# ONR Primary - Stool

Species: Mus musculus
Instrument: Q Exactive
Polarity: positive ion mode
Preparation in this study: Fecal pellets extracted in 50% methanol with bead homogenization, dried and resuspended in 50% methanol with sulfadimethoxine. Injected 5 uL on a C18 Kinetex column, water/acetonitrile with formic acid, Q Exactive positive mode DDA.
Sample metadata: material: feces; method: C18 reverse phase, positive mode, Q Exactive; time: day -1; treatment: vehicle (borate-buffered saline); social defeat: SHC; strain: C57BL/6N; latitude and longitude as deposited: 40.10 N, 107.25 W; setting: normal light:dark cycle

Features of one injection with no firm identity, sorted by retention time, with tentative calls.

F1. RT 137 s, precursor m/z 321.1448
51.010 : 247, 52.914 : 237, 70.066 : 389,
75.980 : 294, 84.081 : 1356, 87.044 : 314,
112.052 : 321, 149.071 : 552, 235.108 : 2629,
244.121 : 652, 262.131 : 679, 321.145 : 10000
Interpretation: Best ion formula, uncertain: C16H21N2O5+. This scan alone may not settle the call. (p = 0.70).
Peaks: m/z 321.145 C16H21N2O5+ (precursor) | m/z 262.131 C14H18N2O3+• | m/z 244.121 C14H16N2O2+• | m/z 235.108 C12H15N2O3+ (loss of C4H6O2) | m/z 149.071 C8H9N2O+ | m/z 87.044 C4H7O2+ | m/z 84.081 C5H10N+ | m/z 70.066 C4H8N+

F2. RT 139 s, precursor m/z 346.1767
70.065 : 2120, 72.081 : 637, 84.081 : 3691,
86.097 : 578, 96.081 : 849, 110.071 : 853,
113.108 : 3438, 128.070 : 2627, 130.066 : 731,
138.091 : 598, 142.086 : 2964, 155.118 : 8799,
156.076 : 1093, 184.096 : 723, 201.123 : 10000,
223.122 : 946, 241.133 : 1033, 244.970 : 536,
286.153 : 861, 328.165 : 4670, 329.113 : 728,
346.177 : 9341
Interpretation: Best ion formula, uncertain: C18H24N3O4+. (p = 0.70).
Peaks: m/z 346.177 C18H24N3O4+ (precursor) | m/z 328.165 C18H22N3O3+ (loss of H2O) | m/z 241.133 C15H17N2O+ | m/z 223.122 C15H15N2+ | m/z 201.123 C9H17N2O3+ | m/z 184.096 C9H14NO3+ | m/z 156.076 C6H10N3O2+ | m/z 155.118 C8H15N2O+ | m/z 142.086 C7H12NO2+ | m/z 138.091 C8H12NO+ | m/z 130.066 C9H8N+ | m/z 128.070 C6H10NO2+ | m/z 113.108 C6H13N2+ | m/z 110.071 C5H8N3+ | m/z 96.081 C6H10N+ | m/z 86.097 C5H12N+ | m/z 84.081 C5H10N+ | m/z 72.081 C4H10N+ | m/z 70.065 C4H8N+
Chance of each structure for C18H23N3O4 [M+H]+: 16% CC(=O)NC(CCCCNCC(=O)c1c[nH]c2ccccc12)C(=O)O (in silico) | 84% something else

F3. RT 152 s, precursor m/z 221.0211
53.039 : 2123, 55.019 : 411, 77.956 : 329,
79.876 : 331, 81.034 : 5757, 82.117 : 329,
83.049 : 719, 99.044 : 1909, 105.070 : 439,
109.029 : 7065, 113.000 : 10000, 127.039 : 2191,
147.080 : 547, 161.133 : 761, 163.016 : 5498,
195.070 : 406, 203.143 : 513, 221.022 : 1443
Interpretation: Small ions: 127.039 C6H7O3+, 109.029 C6H5O2+, 99.044 C5H7O2+, 83.049 C5H7O+, 81.034 C5H5O+, 53.039 C4H5+. Candidate ion formulas, none certain: C7H10O6P+ (75% of fragment height). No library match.

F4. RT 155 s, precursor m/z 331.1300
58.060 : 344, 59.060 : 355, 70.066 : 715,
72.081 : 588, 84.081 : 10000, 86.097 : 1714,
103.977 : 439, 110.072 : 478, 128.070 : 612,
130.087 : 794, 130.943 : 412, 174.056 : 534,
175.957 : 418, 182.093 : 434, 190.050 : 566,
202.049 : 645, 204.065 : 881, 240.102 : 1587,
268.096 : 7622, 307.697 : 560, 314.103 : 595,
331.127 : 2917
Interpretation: Small ions: 130.087 C6H12NO2+, 86.097 C5H12N+, 84.081 C5H10N+, 72.081 C4H10N+, 70.066 C4H8N+. Commonly read as 86.097 (leucine or isoleucine immonium), 84.081 (lysine or pipecolate immonium), though other structures fit. No confident formula. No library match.

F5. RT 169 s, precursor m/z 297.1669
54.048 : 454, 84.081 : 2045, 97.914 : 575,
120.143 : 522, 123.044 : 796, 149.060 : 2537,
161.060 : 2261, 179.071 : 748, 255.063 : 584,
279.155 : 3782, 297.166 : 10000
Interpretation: Small ions: 84.081 C5H10N+. Commonly read as 84.081 (lysine or pipecolate immonium), though other structures fit. No confident formula. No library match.

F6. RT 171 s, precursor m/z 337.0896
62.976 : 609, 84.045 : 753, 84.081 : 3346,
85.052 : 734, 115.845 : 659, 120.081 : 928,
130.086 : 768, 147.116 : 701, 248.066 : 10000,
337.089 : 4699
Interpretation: Small ions: 130.086 C6H12NO2+, 120.081 C8H10N+, 84.081 C5H10N+, 84.045 C4H6NO+. Commonly read as 84.081 (lysine or pipecolate immonium), though other structures fit. No confident formula. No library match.

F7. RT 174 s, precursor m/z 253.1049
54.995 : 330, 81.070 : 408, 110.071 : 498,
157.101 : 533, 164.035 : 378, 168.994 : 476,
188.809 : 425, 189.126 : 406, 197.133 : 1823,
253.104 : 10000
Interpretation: Small ions: 110.071 C5H8N3+, 81.070 C6H9+. Commonly read as 110.071 (histidine immonium), though other structures fit. Candidate ion formulas, none certain: C17H17S+ (41% of fragment height). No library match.

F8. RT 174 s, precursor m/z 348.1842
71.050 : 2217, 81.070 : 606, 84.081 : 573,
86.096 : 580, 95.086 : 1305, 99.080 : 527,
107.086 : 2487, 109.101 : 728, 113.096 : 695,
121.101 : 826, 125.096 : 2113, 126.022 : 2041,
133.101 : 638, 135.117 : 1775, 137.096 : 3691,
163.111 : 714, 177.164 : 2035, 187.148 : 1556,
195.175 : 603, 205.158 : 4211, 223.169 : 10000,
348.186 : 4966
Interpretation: Ion C16H30NO5S+, likely [M+H]+ of C16H29NO5S; structure open. (p = 0.76).
Peaks: m/z 348.186 C16H30NO5S+ (precursor) | m/z 223.169 C14H23O2+ | m/z 205.158 C14H21O+ | m/z 195.175 C13H23O+ | m/z 187.148 C14H19+ | m/z 177.164 C13H21+ | m/z 163.111 C11H15O+ | m/z 137.096 C9H13O+ | m/z 135.117 C10H15+ | m/z 133.101 C10H13+ | m/z 126.022 C2H8NO3S+ | m/z 125.096 C8H13O+ | m/z 121.101 C9H13+ | m/z 113.096 C7H13O+ | m/z 109.101 C8H13+ | m/z 107.086 C8H11+ | m/z 99.080 C6H11O+ | m/z 95.086 C7H11+ | m/z 86.096 C5H12N+ | m/z 84.081 C5H10N+ | m/z 81.070 C6H9+ | m/z 71.050 C4H7O+

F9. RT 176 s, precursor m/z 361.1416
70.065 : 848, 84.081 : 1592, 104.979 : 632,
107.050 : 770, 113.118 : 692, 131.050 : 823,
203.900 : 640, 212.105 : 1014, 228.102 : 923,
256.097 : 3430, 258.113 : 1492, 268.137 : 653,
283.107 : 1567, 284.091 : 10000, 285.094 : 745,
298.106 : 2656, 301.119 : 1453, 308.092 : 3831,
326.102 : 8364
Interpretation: Small ions: 107.050 C7H7O+, 84.081 C5H10N+, 70.065 C4H8N+. Commonly read as 84.081 (lysine or pipecolate immonium), though other structures fit. No confident formula. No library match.

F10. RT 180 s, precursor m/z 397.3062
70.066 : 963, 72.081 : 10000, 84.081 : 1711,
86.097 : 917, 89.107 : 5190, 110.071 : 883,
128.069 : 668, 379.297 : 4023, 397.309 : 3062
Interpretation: Ion C22H41N2O4+, likely [M+H]+ of C22H40N2O4; structure open. (p = 0.84).
Peaks: m/z 397.309 C22H41N2O4+ (precursor) | m/z 379.297 C22H39N2O3+ (loss of H2O) | m/z 89.107 C4H13N2+ | m/z 86.097 C5H12N+ | m/z 84.081 C5H10N+ | m/z 72.081 C4H10N+ | m/z 70.066 C4H8N+

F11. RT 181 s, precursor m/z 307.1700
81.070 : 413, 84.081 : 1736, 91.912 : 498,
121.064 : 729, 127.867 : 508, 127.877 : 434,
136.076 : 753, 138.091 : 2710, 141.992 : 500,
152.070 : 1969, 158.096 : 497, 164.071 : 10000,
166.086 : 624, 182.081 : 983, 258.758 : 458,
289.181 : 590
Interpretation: Small ions: 84.081 C5H10N+. Commonly read as 84.081 (lysine or pipecolate immonium), though other structures fit. No confident formula. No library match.

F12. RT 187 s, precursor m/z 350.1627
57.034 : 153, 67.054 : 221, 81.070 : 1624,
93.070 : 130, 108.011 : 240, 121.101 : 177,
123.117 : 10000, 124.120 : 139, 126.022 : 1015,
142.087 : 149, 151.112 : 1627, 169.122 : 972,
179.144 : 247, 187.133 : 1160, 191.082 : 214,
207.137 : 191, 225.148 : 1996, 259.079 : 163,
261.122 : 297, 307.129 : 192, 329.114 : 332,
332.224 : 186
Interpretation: Small ions: 169.122 C10H17O2+, 151.112 C10H15O+, 123.117 C9H15+, 81.070 C6H9+. Candidate ion formulas, none certain: C15H28NO6S+ (82% of fragment height). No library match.

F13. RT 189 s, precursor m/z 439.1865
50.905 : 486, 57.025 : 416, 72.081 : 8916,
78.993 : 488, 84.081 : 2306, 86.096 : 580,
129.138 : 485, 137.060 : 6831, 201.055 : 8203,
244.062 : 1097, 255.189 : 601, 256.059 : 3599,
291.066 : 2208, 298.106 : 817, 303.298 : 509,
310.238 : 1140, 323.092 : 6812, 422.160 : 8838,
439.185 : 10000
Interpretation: Losses from the precursor: NH3 to 422.160. Candidate ion formulas, none certain: C24H27N2O6+ (76% of fragment height). Under C24H27N2O6+: assigned ions: 422.160 C24H24NO6+, 323.092 C19H15O5+, 298.106 C17H16NO4+, 291.066 C18H11O4+, 256.059 C14H10NO4+, 201.055 C12H9O3+, 137.060 C8H9O2+, 129.138 C7H17N2+, 86.096 C5H12N+, 84.081 C5H10N+, 72.081 C4H10N+. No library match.

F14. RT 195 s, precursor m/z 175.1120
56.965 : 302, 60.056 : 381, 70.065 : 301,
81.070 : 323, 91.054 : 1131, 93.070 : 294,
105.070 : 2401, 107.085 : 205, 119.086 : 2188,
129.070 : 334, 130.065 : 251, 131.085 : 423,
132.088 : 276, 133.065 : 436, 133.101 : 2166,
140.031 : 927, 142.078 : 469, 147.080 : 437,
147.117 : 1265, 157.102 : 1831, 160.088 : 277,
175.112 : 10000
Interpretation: Losses from the precursor: H2O to 157.102, CO to 147.117, C2H4 to 147.080, C2H2O to 133.101. Small ions: 157.102 C12H13+, 147.117 C11H15+, 133.101 C10H13+, 131.085 C10H11+, 130.065 C9H8N+, 129.070 C10H9+, 119.086 C9H11+, 105.070 C8H9+, 93.070 C7H9+, 91.054 C7H7+, 81.070 C6H9+. Commonly read as 91.054 (benzyl or tropylium), though other structures fit. No confident formula. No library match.

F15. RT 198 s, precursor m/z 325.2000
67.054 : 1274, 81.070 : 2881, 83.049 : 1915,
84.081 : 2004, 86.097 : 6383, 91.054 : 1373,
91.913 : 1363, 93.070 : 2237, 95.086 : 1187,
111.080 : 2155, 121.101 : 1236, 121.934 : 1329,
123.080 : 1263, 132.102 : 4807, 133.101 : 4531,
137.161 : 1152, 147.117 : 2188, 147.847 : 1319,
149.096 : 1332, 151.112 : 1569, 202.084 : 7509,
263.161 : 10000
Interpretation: Small ions: 151.112 C10H15O+, 149.096 C10H13O+, 147.117 C11H15+, 133.101 C10H13+, 132.102 C6H14NO2+, 121.101 C9H13+, 111.080 C7H11O+, 95.086 C7H11+, 93.070 C7H9+, 91.054 C7H7+, 86.097 C5H12N+, 84.081 C5H10N+, 83.049 C5H7O+, 81.070 C6H9+, 67.054 C5H7+. Commonly read as 86.097 (leucine or isoleucine immonium), 84.081 (lysine or pipecolate immonium), though other structures fit. No confident formula. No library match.

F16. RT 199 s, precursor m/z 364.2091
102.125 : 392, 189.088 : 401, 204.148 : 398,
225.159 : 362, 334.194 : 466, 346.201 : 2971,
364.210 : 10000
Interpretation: Best ion formula, uncertain: C18H31NNaO5+. This scan alone may not settle the call.

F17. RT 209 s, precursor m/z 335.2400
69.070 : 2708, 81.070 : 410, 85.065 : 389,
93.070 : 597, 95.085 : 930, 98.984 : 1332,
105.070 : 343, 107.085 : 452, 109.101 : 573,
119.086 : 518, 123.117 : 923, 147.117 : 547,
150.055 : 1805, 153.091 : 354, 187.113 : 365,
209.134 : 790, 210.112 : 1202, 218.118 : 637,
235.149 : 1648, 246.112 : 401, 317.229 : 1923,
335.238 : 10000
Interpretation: Losses from the precursor: H2O to 317.229. Small ions: 147.117 C11H15+, 123.117 C9H15+, 119.086 C9H11+, 109.101 C8H13+, 107.085 C8H11+, 105.070 C8H9+, 95.085 C7H11+, 93.070 C7H9+, 85.065 C5H9O+, 81.070 C6H9+, 69.070 C5H9+. No confident formula. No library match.

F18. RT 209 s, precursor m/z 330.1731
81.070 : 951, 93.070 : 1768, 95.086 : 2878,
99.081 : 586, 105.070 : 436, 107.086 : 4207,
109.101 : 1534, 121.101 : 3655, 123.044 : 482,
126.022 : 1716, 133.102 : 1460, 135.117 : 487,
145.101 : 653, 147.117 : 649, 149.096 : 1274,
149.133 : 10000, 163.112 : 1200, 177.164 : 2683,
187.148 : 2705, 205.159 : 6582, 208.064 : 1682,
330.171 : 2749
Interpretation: Best ion formula, uncertain: C16H28NO4S+. This scan alone may not settle the call. (p = 0.77).
Peaks: m/z 330.171 C16H28NO4S+ (precursor) | m/z 208.064 C7H14NO4S+ | m/z 205.159 C14H21O+ | m/z 187.148 C14H19+ | m/z 177.164 C13H21+ | m/z 163.112 C11H15O+ | m/z 149.133 C11H17+ | m/z 149.096 C10H13O+ | m/z 147.117 C11H15+ | m/z 145.101 C11H13+ | m/z 135.117 C10H15+ | m/z 133.102 C10H13+ | m/z 126.022 C2H8NO3S+ | m/z 123.044 C7H7O2+ | m/z 121.101 C9H13+ | m/z 109.101 C8H13+ | m/z 107.086 C8H11+ | m/z 105.070 C8H9+ | m/z 99.081 C6H11O+ | m/z 95.086 C7H11+ | m/z 93.070 C7H9+ | m/z 81.070 C6H9+

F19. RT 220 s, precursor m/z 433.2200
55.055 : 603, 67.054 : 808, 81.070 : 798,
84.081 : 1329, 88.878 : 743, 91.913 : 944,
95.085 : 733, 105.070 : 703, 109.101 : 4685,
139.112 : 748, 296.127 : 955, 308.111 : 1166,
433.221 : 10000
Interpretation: Small ions: 139.112 C9H15O+, 109.101 C8H13+, 105.070 C8H9+, 95.085 C7H11+, 84.081 C5H10N+, 81.070 C6H9+, 67.054 C5H7+, 55.055 C4H7+. Commonly read as 84.081 (lysine or pipecolate immonium), though other structures fit. No confident formula. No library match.

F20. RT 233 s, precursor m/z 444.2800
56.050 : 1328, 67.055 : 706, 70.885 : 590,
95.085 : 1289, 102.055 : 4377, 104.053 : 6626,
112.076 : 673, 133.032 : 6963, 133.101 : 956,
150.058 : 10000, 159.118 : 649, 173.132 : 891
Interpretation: Small ions: 173.132 C13H17+, 133.101 C10H13+, 112.076 C6H10NO+, 102.055 C4H8NO2+, 95.085 C7H11+, 67.055 C5H7+, 56.050 C3H6N+. No confident formula. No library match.

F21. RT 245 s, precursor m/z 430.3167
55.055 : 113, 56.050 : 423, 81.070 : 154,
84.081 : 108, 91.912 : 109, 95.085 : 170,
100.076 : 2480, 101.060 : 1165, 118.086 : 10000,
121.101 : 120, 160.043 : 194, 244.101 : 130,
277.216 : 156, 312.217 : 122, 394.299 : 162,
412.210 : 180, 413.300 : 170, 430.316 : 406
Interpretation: Small ions: 118.086 C5H12NO2+, 101.060 C5H9O2+, 100.076 C5H10NO+. Candidate ion formulas, none certain: C23H44NO6+ (76% of fragment height). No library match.

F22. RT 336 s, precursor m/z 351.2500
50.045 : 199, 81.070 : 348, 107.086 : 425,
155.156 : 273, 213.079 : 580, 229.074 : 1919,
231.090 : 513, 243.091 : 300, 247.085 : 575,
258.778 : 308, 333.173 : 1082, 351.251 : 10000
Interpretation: Small ions: 107.086 C8H11+, 81.070 C6H9+. No confident formula. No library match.
